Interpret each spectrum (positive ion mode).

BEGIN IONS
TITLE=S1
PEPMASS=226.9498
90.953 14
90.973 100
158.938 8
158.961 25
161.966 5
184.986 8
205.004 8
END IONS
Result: Probably not a sample metabolite as such: salt cluster ion, C3HO4F3Na3+. This scan alone may not settle the call. Elutes at 871 s.

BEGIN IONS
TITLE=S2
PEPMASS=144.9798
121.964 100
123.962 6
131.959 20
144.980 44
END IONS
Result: Likely inorganic or metal-containing ion. This scan alone may not settle the call. Elutes at 872 s.

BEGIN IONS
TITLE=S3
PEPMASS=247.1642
124.085 100 C6H10N3+
148.082 13
164.982 4
188.097 8
189.112 8 C10H13N4+
190.113 5
205.106 5
206.115 6
247.164 26 C12H19N6+ precursor
END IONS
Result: Ion formula probably C12H19N6+. This scan alone may not settle the call. Elutes at 874 s.

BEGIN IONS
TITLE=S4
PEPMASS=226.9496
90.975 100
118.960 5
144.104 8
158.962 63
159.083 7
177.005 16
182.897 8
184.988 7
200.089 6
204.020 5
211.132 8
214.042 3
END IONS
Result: Probably not a sample metabolite as such: salt cluster ion, C3HO4F3Na3+. This scan alone may not settle the call. Elutes at 876 s.

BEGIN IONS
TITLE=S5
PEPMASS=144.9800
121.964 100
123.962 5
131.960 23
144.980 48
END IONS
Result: Likely inorganic or metal-containing ion. This scan alone may not settle the call. Elutes at 877 s.

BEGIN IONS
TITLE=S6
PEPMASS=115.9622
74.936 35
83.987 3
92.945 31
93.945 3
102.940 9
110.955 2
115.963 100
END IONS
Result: Likely inorganic or metal-containing ion. This scan alone may not settle the call. Elutes at 878 s.

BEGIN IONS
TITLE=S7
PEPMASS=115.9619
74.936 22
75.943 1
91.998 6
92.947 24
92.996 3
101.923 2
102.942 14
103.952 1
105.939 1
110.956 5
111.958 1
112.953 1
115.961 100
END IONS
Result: Likely inorganic or metal-containing ion. This scan alone may not settle the call. Elutes at 879 s.

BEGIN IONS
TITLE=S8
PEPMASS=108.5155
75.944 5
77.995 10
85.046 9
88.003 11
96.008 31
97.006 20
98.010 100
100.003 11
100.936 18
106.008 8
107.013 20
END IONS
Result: Formula: undetermined. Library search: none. Elutes at 880 s.

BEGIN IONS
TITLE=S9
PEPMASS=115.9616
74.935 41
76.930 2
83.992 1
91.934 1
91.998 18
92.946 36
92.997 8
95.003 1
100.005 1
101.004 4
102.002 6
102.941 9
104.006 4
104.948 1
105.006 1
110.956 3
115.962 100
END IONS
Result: Likely inorganic or metal-containing ion. This scan alone may not settle the call. Elutes at 880 s.

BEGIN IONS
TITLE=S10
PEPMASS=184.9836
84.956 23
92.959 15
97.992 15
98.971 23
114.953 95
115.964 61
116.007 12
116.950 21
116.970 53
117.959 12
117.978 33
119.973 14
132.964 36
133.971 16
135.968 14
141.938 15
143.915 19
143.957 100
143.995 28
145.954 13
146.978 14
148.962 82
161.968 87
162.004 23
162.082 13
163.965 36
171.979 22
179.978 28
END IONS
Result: Likely inorganic or metal-containing ion. Elutes at 881 s.

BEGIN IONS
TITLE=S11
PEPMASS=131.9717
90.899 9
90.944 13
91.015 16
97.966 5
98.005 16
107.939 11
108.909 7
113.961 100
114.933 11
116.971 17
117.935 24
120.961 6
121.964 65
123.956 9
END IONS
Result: Likely inorganic or metal-containing ion. Elutes at 884 s.

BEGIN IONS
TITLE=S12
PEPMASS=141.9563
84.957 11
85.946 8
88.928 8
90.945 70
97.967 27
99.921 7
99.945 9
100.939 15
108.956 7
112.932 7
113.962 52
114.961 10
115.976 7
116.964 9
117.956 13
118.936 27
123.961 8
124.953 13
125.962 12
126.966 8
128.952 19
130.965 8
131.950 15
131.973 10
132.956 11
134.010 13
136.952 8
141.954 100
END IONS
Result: Likely inorganic or metal-containing ion. Elutes at 885 s.

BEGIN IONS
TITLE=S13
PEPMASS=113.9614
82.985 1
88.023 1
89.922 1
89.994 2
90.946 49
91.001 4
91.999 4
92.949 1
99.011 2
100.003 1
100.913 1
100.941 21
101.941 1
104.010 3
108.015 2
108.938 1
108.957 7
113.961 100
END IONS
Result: Likely inorganic or metal-containing ion. Elutes at 886 s.

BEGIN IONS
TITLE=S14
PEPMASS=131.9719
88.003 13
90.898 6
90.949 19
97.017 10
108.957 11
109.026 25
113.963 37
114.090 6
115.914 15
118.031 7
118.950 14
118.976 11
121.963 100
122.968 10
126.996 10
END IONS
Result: Likely inorganic or metal-containing ion. This scan alone may not settle the call. Elutes at 886 s.

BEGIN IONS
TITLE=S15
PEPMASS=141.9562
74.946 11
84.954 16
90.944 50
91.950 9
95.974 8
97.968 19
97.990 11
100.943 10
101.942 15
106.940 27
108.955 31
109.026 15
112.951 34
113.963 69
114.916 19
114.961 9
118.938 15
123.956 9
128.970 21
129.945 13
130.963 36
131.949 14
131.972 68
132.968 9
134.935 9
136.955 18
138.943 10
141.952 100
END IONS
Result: Likely inorganic or metal-containing ion. Elutes at 886 s.

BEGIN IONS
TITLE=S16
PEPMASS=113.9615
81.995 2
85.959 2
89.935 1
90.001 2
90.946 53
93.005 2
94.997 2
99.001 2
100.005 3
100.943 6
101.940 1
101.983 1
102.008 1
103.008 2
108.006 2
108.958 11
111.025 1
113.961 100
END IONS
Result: Likely inorganic or metal-containing ion. Elutes at 887 s.

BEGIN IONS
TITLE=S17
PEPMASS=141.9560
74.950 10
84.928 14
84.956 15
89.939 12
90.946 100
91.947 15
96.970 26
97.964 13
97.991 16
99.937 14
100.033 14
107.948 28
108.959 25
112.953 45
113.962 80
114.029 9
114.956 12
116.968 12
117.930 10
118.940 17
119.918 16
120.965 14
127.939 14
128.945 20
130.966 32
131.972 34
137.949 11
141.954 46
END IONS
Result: Likely inorganic or metal-containing ion. This scan alone may not settle the call. Elutes at 887 s.

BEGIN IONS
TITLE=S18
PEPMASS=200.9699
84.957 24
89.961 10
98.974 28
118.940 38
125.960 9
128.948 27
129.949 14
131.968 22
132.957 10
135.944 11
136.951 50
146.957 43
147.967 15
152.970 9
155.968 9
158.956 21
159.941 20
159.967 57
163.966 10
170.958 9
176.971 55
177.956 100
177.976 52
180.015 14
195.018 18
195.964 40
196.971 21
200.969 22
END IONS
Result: Likely inorganic or metal-containing ion. Elutes at 888 s.

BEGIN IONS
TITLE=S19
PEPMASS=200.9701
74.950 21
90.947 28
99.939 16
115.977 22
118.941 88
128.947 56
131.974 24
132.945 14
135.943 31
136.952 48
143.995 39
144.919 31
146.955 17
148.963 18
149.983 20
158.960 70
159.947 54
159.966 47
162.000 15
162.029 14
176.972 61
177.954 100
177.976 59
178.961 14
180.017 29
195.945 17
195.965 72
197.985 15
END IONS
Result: Likely inorganic or metal-containing ion. Elutes at 889 s.

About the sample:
Organism: Citrus sinensis
Acquired on: maXis 4G
Preparation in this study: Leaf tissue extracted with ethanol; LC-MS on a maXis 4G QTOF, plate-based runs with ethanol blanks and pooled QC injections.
Extract: ethanol
Material: leaf
Strain: Valencia orange
Data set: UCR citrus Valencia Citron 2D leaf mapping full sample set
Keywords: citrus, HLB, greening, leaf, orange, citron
